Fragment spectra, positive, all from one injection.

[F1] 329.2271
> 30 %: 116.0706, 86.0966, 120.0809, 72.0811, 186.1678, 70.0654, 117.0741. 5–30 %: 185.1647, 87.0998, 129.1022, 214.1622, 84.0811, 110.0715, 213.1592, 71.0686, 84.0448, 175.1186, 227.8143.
C16H30N3O4+; most likely C16H29N3O4 as [M+H]+. No structure assigned. What was isolated is the M+1 isotope of that ion. Elutes at 2.2 min.

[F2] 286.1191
> 30 %: 286.1190 [C15H16N3O3+ precursor], 141.0658 [C6H9N2O2+]. 5–30 %: 86.0965, 240.1126 [C14H14N3O+ (loss of CH2O2)], 95.0603 [C5H7N2+], 70.0655 [C4H8N+], 169.0607 [C7H9N2O3+], 144.0440 [C9H6NO+], 72.0811 [C4H10N+], 129.1021, 84.0808 [C5H10N+], 130.0652 [C9H8N+], 129.0658 [C5H9N2O2+]. ≤ 5 %: 155.0277, 157.0764 [C10H9N2+], 116.0708 [C5H10NO2+], 189.0706, 268.1080 [C15H14N3O2+ (loss of H2O)].
Tentative composition C15H16N3O3+. Elutes at 2.3 min.

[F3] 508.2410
> 30 %: 120.0808 [C8H10N+], 262.1186 [C13H16N3O3+], 72.0811 [C4H10N+]. 5–30 %: 247.1285 [C10H19N2O5+], 217.0976 [C12H13N2O2+], 86.0966 [C5H12N+], 245.0919 [C13H13N2O3+], 148.0605 [C5H10NO4+], 70.0654 [C4H8N+], 316.1658 [C17H22N3O3+], 186.1236 [C8H16N3O2+]. ≤ 5 %: 361.1885, 84.0811 [C5H10N+], 136.0754, 296.1263, 233.1658, 234.1240, 214.1173.
Tentative composition C23H34N5O8+. Elutes at 2.4 min.

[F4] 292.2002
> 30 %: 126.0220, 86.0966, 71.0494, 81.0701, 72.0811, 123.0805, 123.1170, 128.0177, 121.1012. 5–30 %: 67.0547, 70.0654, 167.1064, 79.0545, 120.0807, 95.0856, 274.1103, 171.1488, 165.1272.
Fragments with one fitting formula: 123.1170 C9H15+, 123.0805 C8H11O+, 121.1012 C9H13+, 120.0807 C8H10N+, 95.0856 C7H11+, 86.0966 C5H12N+, 81.0701 C6H9+, 79.0545 C6H7+, 72.0811 C4H10N+, 71.0494 C4H7O+, 70.0654 C4H8N+, 67.0547 C5H7+. Commonly read as 86.0966 (leucine or isoleucine immonium), 70.0654 (proline immonium), though other structures fit. Elutes at 2.5 min.

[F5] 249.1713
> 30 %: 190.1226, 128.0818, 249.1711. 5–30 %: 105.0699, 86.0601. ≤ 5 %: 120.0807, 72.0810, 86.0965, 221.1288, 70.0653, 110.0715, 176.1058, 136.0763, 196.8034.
Candidate ion formulas, none certain: C13H21N4O+ (93% of fragment height). Top candidate: [M+H]+ of C13H20N4O. If C13H21N4O+: main product ions: 190.1226 C12H16NO+, 128.0818 C5H10N3O+, 120.0807 C8H10N+, 105.0699 C8H9+, 86.0601 C4H8NO+. Elutes at 2.6 min.

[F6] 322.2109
> 30 %: 70.0655 [C4H8N+], 86.0966 [C5H12N+], 175.1191. 5–30 %: 305.1607, 60.0562, 120.0807 [C8H10N+], 112.0870 [C5H10N3+], 116.0710 [C5H10NO2+], 263.1391 [C14H19N2O3+ (loss of C3H9N)], 197.1283 [C10H17N2O2+], 158.0923 [C6H12N3O2+], 288.2037, 157.1087, 72.0812 [C4H10N+], 69.0704 [C5H9+], 84.0446 [C4H6NO+], 84.0810 [C5H10N+], 140.0822 [C6H10N3O+].
Tentative composition C17H28N3O3+. A better scan would help confirm this. Elutes at 2.7 min.

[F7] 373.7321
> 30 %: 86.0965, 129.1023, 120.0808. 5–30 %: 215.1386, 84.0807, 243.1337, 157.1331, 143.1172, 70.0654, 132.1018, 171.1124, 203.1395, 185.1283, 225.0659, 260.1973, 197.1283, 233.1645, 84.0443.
Fragments with one fitting formula: 132.1018 C6H14NO2+, 129.1023 C6H13N2O+, 120.0808 C8H10N+, 86.0965 C5H12N+, 84.0807 C5H10N+, 84.0443 C4H6NO+, 70.0654 C4H8N+. Commonly read as 120.0808 (phenylalanine immonium), 86.0965 (leucine or isoleucine immonium), 84.0807 (lysine or pipecolate immonium), though other structures fit. Elutes at 2.9 min.

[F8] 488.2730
> 30 %: 86.0965 [C5H12N+]. 5–30 %: 200.1830, 199.1802 [C11H23N2O+], 201.1231 [C9H17N2O3+], 261.1444 [C11H21N2O5+], 87.0998, 200.1393 [C9H18N3O2+], 70.0654 [C4H8N+], 72.0811 [C4H10N+], 148.0606 [C5H10NO4+], 262.1478 [C18H18N2+•], 228.1784, 227.1761 [C12H23N2O2+], 101.0710 [C4H9N2O+], 243.1351 [C11H19N2O4+], 129.1024 [C6H13N2O+], 84.0446 [C4H6NO+], 281.1299.
C21H38N5O8+; most likely C21H37N5O8 as [M+H]+. No structure assigned. A better scan would help confirm this. Elutes at 2.9 min.

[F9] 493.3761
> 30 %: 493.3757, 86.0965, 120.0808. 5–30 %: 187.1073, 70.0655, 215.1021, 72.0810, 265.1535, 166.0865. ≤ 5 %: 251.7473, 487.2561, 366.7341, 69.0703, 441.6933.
Fragments with one fitting formula: 120.0808 C8H10N+, 86.0965 C5H12N+, 72.0810 C4H10N+, 70.0655 C4H8N+, 69.0703 C5H9+. Commonly read as 120.0808 (phenylalanine immonium), 86.0965 (leucine or isoleucine immonium), 70.0655 (proline immonium), though other structures fit. Elutes at 3.2 min.

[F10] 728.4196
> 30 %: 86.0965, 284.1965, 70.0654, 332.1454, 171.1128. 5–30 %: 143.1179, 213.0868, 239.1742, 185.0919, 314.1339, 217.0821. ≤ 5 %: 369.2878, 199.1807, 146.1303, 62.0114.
Fragments with one fitting formula: 171.1128 C8H15N2O2+, 143.1179 C7H15N2O+, 86.0965 C5H12N+, 70.0654 C4H8N+. Commonly read as 86.0965 (leucine or isoleucine immonium), 70.0654 (proline immonium), though other structures fit. Elutes at 3.3 min.

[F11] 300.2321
> 30 %: 300.2321 [C20H30NO+ precursor]. 5–30 %: 282.1847, 105.0697 [C8H9+], 133.1011 [C10H13+], 162.1276 [C11H16N+]. ≤ 5 %: 145.1012 [C11H13+], 148.0755 [C9H10NO+], 86.0967 [C5H12N+], 161.0964 [C11H13O+], 135.1167 [C10H15+], 171.1166 [C13H15+], 271.2058 [C19H27O+ (loss of CH3N)], 107.0857 [C8H11+], 228.1748 [C16H22N+ (loss of C4H8O)], 239.0819, 81.0701 [C6H9+], 70.0652 [C4H8N+], 178.1233 [C11H16NO+].
Tentative composition C20H30NO+. Elutes at 3.6 min.
Ranked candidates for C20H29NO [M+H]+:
C=C1C2CCC3(CCC4C5(C)CCCC4(C=NC5)C3C2)C1O, p=14%
Isoazitine, C=C1C2CCC3(CCC4C5(C)C=NCC4(CCC5)C3C2)C1O, p=7%
Veatchine azomethine, C=C1C2CCC3C45C=NCC(C)(CCC4)C5CCC3(C2)C1O, p=6%
not listed, p=73%

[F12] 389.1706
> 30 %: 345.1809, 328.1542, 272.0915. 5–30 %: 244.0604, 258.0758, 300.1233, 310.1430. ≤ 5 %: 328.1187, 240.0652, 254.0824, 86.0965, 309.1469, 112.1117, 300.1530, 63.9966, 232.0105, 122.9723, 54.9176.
Precursor loses CO2 to 345.1809. Candidate ion formulas, none certain: C20H25N2O6+ (87% of fragment height). Top candidate: [M+H]+ of C20H24N2O6. If C20H25N2O6+: assigned ions: 345.1809 C19H25N2O4+, 328.1542 C19H22NO4+, 328.1187 C18H18NO5+, 310.1430 C19H20NO3+, 300.1233 C17H18NO4+, 272.0915 C15H14NO4+, 258.0758 C14H12NO4+, 244.0604 C13H10NO4+. Elutes at 3.7 min.

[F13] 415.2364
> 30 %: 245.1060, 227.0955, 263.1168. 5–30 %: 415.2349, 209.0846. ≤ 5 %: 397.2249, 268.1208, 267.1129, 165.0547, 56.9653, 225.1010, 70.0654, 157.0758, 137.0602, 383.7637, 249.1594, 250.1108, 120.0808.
Candidate ion formulas, none certain: C19H35N4O4S+ (92% of fragment height). Elutes at 3.8 min.

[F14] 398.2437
> 30 %: 398.2446 [C23H32N3O3+ precursor], 295.1806 [C19H23N2O+]. 5–30 %: 202.1344 [C12H16N3+], 105.0699 [C8H9+], 104.0702 [C4H10NO2+], 277.1559 [C15H21N2O3+], 178.8851, 56.0500 [C3H6N+].
Tentative composition C23H32N3O3+. Elutes at 4.1 min.

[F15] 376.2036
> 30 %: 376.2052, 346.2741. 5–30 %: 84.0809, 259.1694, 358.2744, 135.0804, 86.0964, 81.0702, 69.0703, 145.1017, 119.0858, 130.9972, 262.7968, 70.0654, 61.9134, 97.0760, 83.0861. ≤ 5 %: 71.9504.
Fragments with one fitting formula: 145.1017 C11H13+, 135.0804 C9H11O+, 119.0858 C9H11+, 97.0760 C5H9N2+, 86.0964 C5H12N+, 84.0809 C5H10N+, 83.0861 C6H11+, 81.0702 C6H9+, 70.0654 C4H8N+, 69.0703 C5H9+. Commonly read as 86.0964 (leucine or isoleucine immonium), 84.0809 (lysine or pipecolate immonium), though other structures fit. Elutes at 4.2 min.

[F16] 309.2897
> 30 %: 309.2909 [C19H37N2O+ precursor], 100.0757 [C5H10NO+]. 5–30 %: 112.1121 [C7H14N+], 210.2212 [C14H28N+ (loss of C5H9NO)], 113.1152. ≤ 5 %: 155.1389.
C19H37N2O+; most likely C19H36N2O as [M+H]+. No structure assigned. Elutes at 4.3 min.

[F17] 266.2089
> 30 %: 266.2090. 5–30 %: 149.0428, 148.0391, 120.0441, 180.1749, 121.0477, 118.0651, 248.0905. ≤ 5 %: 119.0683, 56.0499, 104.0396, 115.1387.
Composition C14H29NNaO2+; not identified further. This ion alone may not settle the call. Elutes at 4.5 min.

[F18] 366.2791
> 30 %: 366.2787 [C25H36NO+ precursor]. 5–30 %: 144.0443 [C9H6NO+], 176.1433 [C12H18N+], 145.0474, 84.0809 [C5H10N+], 348.2632. ≤ 5 %: 112.1118 [C7H14N+], 258.1850 [C17H24NO+], 130.0860, 131.0846 [C10H11+], 282.3023, 246.3120, 321.3310, 60.0336.
Tentative composition C25H36NO+. Elutes at 4.5 min.

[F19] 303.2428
> 30 %: 303.2437 [C19H31N2O+ precursor]. 5–30 %: 285.2326 [C19H29N2+ (loss of H2O)], 191.1791 [C14H23+], 191.0112, 95.0605 [C5H7N2+]. ≤ 5 %: 111.0550 [C5H7N2O+], 60.9158, 79.1151.
Tentative composition C19H31N2O+. Elutes at 4.6 min.
Ranked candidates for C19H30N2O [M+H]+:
2-methyl-N-pyridin-2-ylcyclododecane-1-carboxamide, CC1CCCCCCCCCCC1C(=O)Nc1ccccn1, p=11%
[6-(decylamino)-1H-indol-4-yl]methanol, CCCCCCCCCCNc1cc(CO)c2cc[nH]c2c1, p=5%
CCCCN1CCc2c(C)cc(C)c(NC(=O)C(C)(C)C)c21, p=4%
3-methyl-N-pyridin-2-ylcyclododecane-1-carboxamide, CC1CCCCCCCCCC(C(=O)Nc2ccccn2)C1, p=4%
Cc1cc(C)c(NC(=O)C(C)(C)C)c2c1CCN2CC(C)C, p=3%
not listed, p=73%

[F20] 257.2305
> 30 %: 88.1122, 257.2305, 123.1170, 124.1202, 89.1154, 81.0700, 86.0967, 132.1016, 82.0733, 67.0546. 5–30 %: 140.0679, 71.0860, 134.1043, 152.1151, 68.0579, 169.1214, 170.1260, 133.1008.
Fragments with one fitting formula: 88.1122 C5H14N+, 71.0860 C5H11+. Elutes at 5.2 min.

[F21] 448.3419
> 30 %: 448.3400 [C27H46NO4+ precursor], 430.2276, 226.1798 [C13H24NO2+]. 5–30 %: 110.0965 [C7H12N+], 300.1279, 96.0807 [C6H10N+], 376.1791, 69.0704 [C5H9+], 320.2562, 394.2080, 150.1285 [C10H16N+], 73.0652 [C4H9O+], 98.0964 [C6H12N+], 190.1585 [C13H20N+], 314.1448, 318.1378, 114.1512, 194.2469.
Tentative composition C27H46NO4+. Elutes at 5.4 min.

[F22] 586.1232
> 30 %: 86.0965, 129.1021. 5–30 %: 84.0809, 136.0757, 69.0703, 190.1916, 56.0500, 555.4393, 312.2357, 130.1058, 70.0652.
Fragments with one fitting formula: 136.0757 C8H10NO+, 129.1021 C6H13N2O+, 86.0965 C5H12N+, 84.0809 C5H10N+, 70.0652 C4H8N+, 69.0703 C5H9+, 56.0500 C3H6N+. Commonly read as 136.0757 (tyrosine immonium), 86.0965 (leucine or isoleucine immonium), 84.0809 (lysine or pipecolate immonium), though other structures fit. Elutes at 5.6 min.

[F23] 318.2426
> 30 %: 122.0963 [C8H12N+], 105.0699 [C8H9+], 95.0855 [C7H11+], 318.2432 [C20H32NO2+ precursor]. 5–30 %: 81.0701 [C6H9+], 151.1486 [C11H19+], 254.2476, 270.2796, 67.0546 [C5H7+], 109.1011 [C8H13+], 71.0858 [C5H11+], 179.1429 [C12H19O+], 57.0703 [C4H9+]. ≤ 5 %: 69.0702 [C5H9+], 88.0758 [C4H10NO+], 83.0857 [C6H11+], 85.1014 [C6H13+], 218.7767.
C20H32NO2+; most likely C20H31NO2 as [M+H]+. No structure assigned. Class: Fatty Acyls. Elutes at 6.0 min.
Ranked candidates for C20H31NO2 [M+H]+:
3-oxo-N-(2-phenylethyl)dodecanamide, CCCCCCCCCC(=O)CC(=O)NCCc1ccccc1, p=30%
CCCCCC(=O)CCCCCC(=O)NCCc1ccccc1 (in silico), p=5%
CCCCCCCCC(=O)CCC(=O)NCCc1ccccc1 (in silico), p=3%
not listed, p=62%

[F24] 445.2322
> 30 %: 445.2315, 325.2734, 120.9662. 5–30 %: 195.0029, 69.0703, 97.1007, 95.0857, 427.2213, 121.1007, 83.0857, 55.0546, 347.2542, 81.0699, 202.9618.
Precursor loses H2O to 427.2213. Fragments with one fitting formula: 121.1007 C9H13+, 97.1007 C7H13+, 95.0857 C7H11+, 83.0857 C6H11+, 81.0699 C6H9+, 69.0703 C5H9+, 55.0546 C4H7+. Elutes at 6.4 min.

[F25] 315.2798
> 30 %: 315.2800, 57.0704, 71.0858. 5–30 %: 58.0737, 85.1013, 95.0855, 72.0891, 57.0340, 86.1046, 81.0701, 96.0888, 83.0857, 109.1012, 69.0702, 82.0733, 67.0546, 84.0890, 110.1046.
Fragments with one fitting formula: 109.1012 C8H13+, 95.0855 C7H11+, 85.1013 C6H13+, 83.0857 C6H11+, 81.0701 C6H9+, 71.0858 C5H11+, 69.0702 C5H9+, 67.0546 C5H7+, 57.0704 C4H9+, 57.0340 C3H5O+. Elutes at 6.7 min.

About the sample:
Source given for the study: environmental samples
Instrument: Q Exactive
Method: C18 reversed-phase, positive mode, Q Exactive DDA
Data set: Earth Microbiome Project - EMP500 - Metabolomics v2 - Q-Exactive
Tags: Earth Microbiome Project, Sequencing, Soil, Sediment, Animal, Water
